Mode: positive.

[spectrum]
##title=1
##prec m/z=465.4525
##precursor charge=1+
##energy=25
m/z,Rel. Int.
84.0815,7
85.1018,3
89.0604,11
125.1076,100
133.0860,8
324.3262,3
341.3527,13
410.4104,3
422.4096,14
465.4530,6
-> Formula candidates: C28H57N4O+ (score 0.15, explains 42%). Fragments with one fitting formula: 125.1076 C7H13N2+, 89.0604 C4H9O2+, 84.0815 C5H10N+. Elutes at 1.8 min.

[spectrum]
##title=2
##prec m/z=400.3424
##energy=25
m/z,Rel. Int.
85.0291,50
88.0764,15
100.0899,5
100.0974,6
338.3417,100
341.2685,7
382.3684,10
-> Fragments with one fitting formula: 88.0764 C4H10NO+, 85.0291 C4H5O2+. The spectrum may be mixed. Elutes at 1.9 min.

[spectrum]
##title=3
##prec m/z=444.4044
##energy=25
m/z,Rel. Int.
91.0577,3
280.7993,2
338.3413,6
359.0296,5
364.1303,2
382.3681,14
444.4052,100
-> Ion formula C26H54NO4+; adduct and structure open. This scan alone may not settle the call. Elutes at 1.9 min.

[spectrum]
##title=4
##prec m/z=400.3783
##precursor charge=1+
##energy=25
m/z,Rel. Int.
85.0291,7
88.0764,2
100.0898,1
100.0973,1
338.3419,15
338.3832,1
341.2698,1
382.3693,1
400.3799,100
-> Ion formula C24H50NO3+; adduct and structure open. Elutes at 1.9 min.

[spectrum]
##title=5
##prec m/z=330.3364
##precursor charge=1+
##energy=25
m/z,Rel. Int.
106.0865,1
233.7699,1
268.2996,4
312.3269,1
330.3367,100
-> Ion formula C20H44NO2+; adduct and structure open. This scan alone may not settle the call. Elutes at 1.9 min.

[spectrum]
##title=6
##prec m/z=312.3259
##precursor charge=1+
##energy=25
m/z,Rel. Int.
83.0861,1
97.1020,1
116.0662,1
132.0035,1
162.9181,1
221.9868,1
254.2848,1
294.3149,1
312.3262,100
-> Ion formula C20H42NO+; adduct and structure open. This scan alone may not settle the call. Elutes at 1.9 min.

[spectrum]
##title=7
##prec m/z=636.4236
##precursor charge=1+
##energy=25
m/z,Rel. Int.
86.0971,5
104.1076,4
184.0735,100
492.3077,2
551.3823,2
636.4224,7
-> Ion C32H63NO9P+, likely [M+H]+ of C32H62NO9P; structure open. Likely class: Glycerophospholipids. (p = 0.85). Elutes at 1.9 min.
Fragment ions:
  636.4224 precursor
  184.0735 C5H15NO4P+
  104.1076 C5H14NO+
  86.0971 C5H12N+

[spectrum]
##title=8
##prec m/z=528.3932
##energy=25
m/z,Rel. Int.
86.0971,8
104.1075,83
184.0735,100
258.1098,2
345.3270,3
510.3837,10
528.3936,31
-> Fragments with one fitting formula: 104.1075 C5H14NO+, 86.0971 C5H12N+. Often a marker: 104.1075 (choline); isomers are possible. Elutes at 1.9 min.

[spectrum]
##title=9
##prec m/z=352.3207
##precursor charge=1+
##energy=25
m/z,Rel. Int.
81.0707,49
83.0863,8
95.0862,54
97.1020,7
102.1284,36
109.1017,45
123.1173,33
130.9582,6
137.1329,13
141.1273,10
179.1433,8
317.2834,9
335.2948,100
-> Ion formula C22H42NO2+; adduct and structure open. Likely class: Fatty Acyls. (p = 1.00). Elutes at 1.9 min.
Fragment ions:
  179.1433 C12H19O+
  141.1273 C9H17O+
  137.1329 C10H17+
  123.1173 C9H15+
  109.1017 C8H13+
  97.1020 C7H13+
  95.0862 C7H11+
  83.0863 C6H11+
  81.0707 C6H9+

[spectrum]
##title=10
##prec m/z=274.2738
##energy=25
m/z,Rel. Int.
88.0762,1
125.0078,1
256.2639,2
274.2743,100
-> Ion formula C16H36NO2+; adduct and structure open. (p = 1.00). Elutes at 2.0 min.
Ranked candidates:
  0.30 Palmitic acid, CCCCCCCCCCCCCCCC(=O)O as [M+NH4]+
  0.10 Lauryldiethanolamine, CCCCCCCCCCCCN(CCO)CCO as [M+H]+
  0.60 other
Fragment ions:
  274.2743 precursor
  256.2639 C16H34NO+ loss of H2O
  88.0762 C4H10NO+

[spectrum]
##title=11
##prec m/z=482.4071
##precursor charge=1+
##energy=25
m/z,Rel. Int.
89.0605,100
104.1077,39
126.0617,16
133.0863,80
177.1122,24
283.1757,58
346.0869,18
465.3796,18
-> Ion formula probably C25H56NO7+. (p = 0.76). Elutes at 2.0 min.
Fragment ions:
  465.3796 C25H53O7+ loss of NH3
  283.1757 C12H27O7+

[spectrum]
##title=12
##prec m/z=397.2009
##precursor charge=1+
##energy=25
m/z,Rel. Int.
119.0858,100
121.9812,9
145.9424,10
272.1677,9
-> Ion formula C24H29O5+; adduct and structure open. This scan alone may not settle the call. (p = 0.94). Elutes at 2.0 min.
Ranked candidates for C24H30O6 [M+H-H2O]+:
  0.17 Dimethyldibenzylidene sorbitol, Cc1ccc(C2OC3COC(c4ccc(C)c(C)c4)OC3C(C(O)CO)O2)cc1C
  0.06 Cc1ccc(C)c(C2OC3COC(c4cc(C)ccc4C)OC3C(C(O)CO)O2)c1
  0.77 other
Fragment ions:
  119.0858 C9H11+

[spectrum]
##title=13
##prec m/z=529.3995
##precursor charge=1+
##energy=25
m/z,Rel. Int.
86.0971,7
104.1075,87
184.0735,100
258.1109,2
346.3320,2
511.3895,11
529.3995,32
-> Formula candidates: C25H58N2O7P+ (score 0.21, explains 95%). Fragments with one fitting formula: 104.1075 C5H14NO+, 86.0971 C5H12N+. Often a marker: 104.1075 (choline); isomers are possible. Elutes at 2.0 min.

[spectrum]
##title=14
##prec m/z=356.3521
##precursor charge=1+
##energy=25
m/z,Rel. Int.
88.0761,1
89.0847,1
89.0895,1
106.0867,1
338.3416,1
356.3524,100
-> Ion formula probably C22H46NO2+. (p = 0.58). Elutes at 2.0 min.
Ranked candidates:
  0.14 n-oleyldiethanolamine, CCCCCCCCC=CCCCCCCCCN(CCO)CCO as [M+H]+
  0.05 16-cyclohexylhexadecanoic acid, O=C(O)CCCCCCCCCCCCCCCC1CCCCC1 as [M+NH4]+
  0.81 other
Fragment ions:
  356.3524 precursor
  106.0867 C4H12NO2+
  88.0761 C4H10NO+

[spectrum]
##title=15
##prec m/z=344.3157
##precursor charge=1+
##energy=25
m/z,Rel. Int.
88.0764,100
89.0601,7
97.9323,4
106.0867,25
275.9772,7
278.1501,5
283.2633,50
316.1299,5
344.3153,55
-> [M+H]+ of C20H41NO3; a weak lead is N,N-bis(2-hydroxyethyl)hexadecanamide, CCCCCCCCCCCCCCCC(=O)N(CCO)CCO or something close to it. (p = 0.63). Elutes at 2.0 min.
Ranked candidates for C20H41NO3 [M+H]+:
  0.63 N,N-bis(2-hydroxyethyl)hexadecanamide, CCCCCCCCCCCCCCCC(=O)N(CCO)CCO
  0.04 2-(2-hydroxyethylamino)ethyl hexadecanoate, CCCCCCCCCCCCCCCC(=O)OCCNCCO (in silico)
  0.33 other
Fragment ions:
  344.3153 precursor
  106.0867 C4H12NO2+
  88.0764 C4H10NO+

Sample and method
MS platform: Thermo Q Exactive Orbitrap
Sample: run type: pooled QC; method: positive ion mode; material: Renal cancer cells (RCC4); chromatography: Reversed phase; ACQUITY UPLC CSH C18 (150 x 2.1mm,1.7um); sample source: Renal cancer cells (RCC4) Factor Value[Ion
Dataset: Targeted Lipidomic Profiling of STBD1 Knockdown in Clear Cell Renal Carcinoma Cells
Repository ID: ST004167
